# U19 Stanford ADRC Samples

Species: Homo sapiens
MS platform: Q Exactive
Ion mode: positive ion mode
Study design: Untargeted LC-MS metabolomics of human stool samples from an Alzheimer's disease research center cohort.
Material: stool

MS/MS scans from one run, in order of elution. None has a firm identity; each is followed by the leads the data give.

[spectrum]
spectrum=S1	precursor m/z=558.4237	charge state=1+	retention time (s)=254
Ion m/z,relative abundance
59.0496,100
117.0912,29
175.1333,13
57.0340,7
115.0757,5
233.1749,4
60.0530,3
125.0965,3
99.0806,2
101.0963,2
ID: [M+NH4]+ of C27H56O10, probably PPG (9), CC(O)COC(C)COC(C)COC(C)COC(C)COC(C)COC(C)COC(C)COC(C)CO. Confidence 0.90.
Ranked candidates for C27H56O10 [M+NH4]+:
- PPG (9), CC(O)COC(C)COC(C)COC(C)COC(C)COC(C)COC(C)COC(C)COC(C)CO (0.90)
- something else (0.10)
Annotated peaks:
- 233.1749 C12H25O4+
- 175.1333 C9H19O3+
- 117.0912 C6H13O2+
- 115.0757 C6H11O2+
- 59.0496 C3H7O+
- 57.0340 C3H5O+

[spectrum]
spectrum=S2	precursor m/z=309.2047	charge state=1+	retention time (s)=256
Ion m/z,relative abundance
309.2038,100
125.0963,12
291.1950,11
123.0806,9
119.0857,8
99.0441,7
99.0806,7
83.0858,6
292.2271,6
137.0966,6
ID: Losses from the precursor: H2O to 291.1950. By mass alone: 137.0966 C9H13O+, 125.0963 C8H13O+, 123.0806 C8H11O+, 119.0857 C9H11+, 99.0806 C6H11O+, 99.0441 C5H7O2+, 83.0858 C6H11+. Formula: undetermined. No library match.

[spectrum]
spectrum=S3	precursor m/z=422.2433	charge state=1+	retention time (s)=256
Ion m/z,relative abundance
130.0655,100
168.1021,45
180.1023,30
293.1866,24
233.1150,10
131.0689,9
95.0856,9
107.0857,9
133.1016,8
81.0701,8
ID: Best ion formula, uncertain: C25H32N3O3+. Confidence 0.56.
Annotated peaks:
- 293.1866 C16H25N2O3+
- 180.1023 C10H14NO2+
- 168.1021 C9H14NO2+
- 133.1016 C10H13+
- 130.0655 C9H8N+
- 107.0857 C8H11+
- 95.0856 C7H11+
- 81.0701 C6H9+

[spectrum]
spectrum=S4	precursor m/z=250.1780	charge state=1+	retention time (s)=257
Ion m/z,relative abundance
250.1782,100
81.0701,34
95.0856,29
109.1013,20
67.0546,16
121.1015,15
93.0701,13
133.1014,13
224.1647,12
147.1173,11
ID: Tentatively 13-aminotridec-8-enoic acid, NCCCCC=CCCCCCCC(=O)O or a related isomer (C13H25NO2, [M+Na]+). Class: Fatty Acyls. This ion alone may not settle the call. Confidence 0.62.
Annotated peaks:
- 250.1782 C13H25NNaO2+ precursor
- 147.1173 C11H15+
- 133.1014 C10H13+
- 121.1015 C9H13+
- 109.1013 C8H13+
- 95.0856 C7H11+
- 93.0701 C7H9+
- 81.0701 C6H9+
- 67.0546 C5H7+

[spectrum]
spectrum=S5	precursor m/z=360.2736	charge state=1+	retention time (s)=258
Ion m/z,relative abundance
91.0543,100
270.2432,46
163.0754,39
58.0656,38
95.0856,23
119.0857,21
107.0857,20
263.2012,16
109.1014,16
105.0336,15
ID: Best ion formula, uncertain: C19H38NO5+. This spectrum alone may not be enough to confirm it. Confidence 0.55.
Annotated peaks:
- 270.2432 C16H32NO2+
- 263.2012 C17H27O2+
- 163.0754 C10H11O2+
- 119.0857 C9H11+
- 109.1014 C8H13+
- 107.0857 C8H11+
- 105.0336 C7H5O+
- 95.0856 C7H11+
- 91.0543 C7H7+

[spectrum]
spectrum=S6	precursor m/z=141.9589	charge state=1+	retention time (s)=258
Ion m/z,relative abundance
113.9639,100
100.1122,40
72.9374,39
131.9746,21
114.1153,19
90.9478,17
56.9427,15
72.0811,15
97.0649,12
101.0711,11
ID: Reads as inorganic or metal-containing ion. This scan alone may not settle the call. Confidence 0.78.

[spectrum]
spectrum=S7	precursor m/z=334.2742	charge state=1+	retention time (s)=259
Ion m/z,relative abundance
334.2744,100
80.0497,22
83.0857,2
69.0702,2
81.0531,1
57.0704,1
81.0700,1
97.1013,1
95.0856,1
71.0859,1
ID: Likely 16-pyridin-1-ium-1-ylhexadecanoic acid, O=C(O)CCCCCCCCCCCCCCC[n+]1ccccc1 or a close isomer (C21H36NO2, [M]+). Confidence 0.72.
Ranked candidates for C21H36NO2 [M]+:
- 16-pyridin-1-ium-1-ylhexadecanoic acid, O=C(O)CCCCCCCCCCCCCCC[n+]1ccccc1 (0.72)
- something else (0.28)
Annotated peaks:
- 334.2744 C21H36NO2+ precursor
- 97.1013 C7H13+
- 95.0856 C7H11+
- 83.0857 C6H11+
- 81.0700 C6H9+
- 80.0497 C5H6N+
- 69.0702 C5H9+
- 57.0704 C4H9+

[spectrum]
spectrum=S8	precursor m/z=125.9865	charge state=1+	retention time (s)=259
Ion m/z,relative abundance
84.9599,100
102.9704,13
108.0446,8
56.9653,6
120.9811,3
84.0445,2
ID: Probably not a sample metabolite as such: calcium adduct ion, CaC3H4NO2+. Confidence 0.65.

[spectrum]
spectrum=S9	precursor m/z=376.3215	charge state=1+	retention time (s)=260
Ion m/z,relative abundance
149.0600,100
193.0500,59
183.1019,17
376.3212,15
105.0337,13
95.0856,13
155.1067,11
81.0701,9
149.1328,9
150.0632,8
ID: Best ion formula, uncertain: C24H42NO2+. Confidence 0.75.
Annotated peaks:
- 376.3212 C24H42NO2+ precursor
- 155.1067 C9H15O2+
- 149.1328 C11H17+
- 149.0600 C9H9O2+
- 105.0337 C7H5O+
- 95.0856 C7H11+
- 81.0701 C6H9+

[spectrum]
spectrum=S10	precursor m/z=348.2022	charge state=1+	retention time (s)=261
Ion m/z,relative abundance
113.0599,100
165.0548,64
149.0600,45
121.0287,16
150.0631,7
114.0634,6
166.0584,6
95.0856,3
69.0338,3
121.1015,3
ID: [M+NH4]+ of C16H26O7, probably Tetraethylene glycol dimethacrylate, C=C(C)C(=O)OCCOCCOCCOCCOC(=O)C(=C)C. Confidence 0.75.
Ranked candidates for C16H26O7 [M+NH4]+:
- Tetraethylene glycol dimethacrylate, C=C(C)C(=O)OCCOCCOCCOCCOC(=O)C(=C)C (0.75)
- something else (0.25)
Annotated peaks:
- 165.0548 C9H9O3+
- 149.0600 C9H9O2+
- 121.0287 C7H5O2+
- 113.0599 C6H9O2+ (piece *CCOC(=O)C(=C)C)

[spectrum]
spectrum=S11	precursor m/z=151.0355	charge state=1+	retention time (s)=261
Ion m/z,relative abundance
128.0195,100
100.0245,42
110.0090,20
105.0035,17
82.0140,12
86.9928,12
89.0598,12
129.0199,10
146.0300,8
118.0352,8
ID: Probably not a sample metabolite as such: magnesium adduct ion, MgC5H7N2O2+. Confidence 0.79.

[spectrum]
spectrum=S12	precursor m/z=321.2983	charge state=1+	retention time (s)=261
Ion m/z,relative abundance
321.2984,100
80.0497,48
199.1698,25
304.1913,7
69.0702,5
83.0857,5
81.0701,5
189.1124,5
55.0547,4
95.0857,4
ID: C21H38NO+; most likely C21H38NO as [M]+. No structure assigned. Class: Pyridines and derivatives. The selected precursor is its M+1 isotope peak. Confidence 0.79.

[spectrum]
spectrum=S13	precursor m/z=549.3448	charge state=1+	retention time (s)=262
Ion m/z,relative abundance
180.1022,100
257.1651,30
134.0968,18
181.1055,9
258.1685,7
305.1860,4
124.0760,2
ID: By mass alone: 134.0968 C9H12N+. Tentative formulas, best first: C32H45N4O4+, score 0.11. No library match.

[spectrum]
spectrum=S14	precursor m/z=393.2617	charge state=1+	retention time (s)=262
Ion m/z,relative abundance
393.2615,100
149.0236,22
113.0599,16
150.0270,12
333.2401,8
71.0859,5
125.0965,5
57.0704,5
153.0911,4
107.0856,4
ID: C21H38NaO5+; most likely C21H38O5 as [M+Na]+. No structure assigned. This scan alone may not settle the call. Confidence 0.90.
Annotated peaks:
- 393.2615 C21H38NaO5+ precursor
- 333.2401 C19H34NaO3+
- 153.0911 C9H13O2+
- 125.0965 C8H13O+
- 113.0599 C6H9O2+
- 107.0856 C8H11+
- 71.0859 C5H11+
- 57.0704 C4H9+

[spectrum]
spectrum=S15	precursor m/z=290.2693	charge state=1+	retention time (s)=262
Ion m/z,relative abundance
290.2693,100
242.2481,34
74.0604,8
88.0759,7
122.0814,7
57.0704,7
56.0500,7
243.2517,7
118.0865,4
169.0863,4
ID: C16H36NO3+; most likely C16H35NO3 as [M+H]+. No structure assigned. Class: Organonitrogen compounds. Confidence 0.85.
Ranked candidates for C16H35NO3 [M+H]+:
- N,N-bis(2-hydroxyethyl)dodecan-1-amine oxide, CCCCCCCCCCCC[N+]([O-])(CCO)CCO (0.49)
- something else (0.51)
Annotated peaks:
- 290.2693 C16H36NO3+ precursor
- 242.2481 C15H32NO+
- 122.0814 C4H12NO3+
- 118.0865 C5H12NO2+
- 88.0759 C4H10NO+
- 74.0604 C3H8NO+
- 57.0704 C4H9+
- 56.0500 C3H6N+
